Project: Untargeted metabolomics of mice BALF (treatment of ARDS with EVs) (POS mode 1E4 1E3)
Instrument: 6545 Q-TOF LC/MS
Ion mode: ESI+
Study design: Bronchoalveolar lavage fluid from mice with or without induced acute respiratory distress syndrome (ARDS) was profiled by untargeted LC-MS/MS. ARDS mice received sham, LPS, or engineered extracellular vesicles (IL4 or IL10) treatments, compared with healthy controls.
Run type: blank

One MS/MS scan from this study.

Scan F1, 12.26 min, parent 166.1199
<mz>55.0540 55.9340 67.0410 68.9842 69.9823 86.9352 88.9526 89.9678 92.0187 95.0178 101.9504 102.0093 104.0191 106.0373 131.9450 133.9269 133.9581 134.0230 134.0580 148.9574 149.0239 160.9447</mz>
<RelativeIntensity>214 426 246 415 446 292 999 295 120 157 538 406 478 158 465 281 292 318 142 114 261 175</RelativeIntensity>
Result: The ion is C8H17NNaO+. This ion alone may not settle the call. Much of the strong signal is not assigned to this ion.
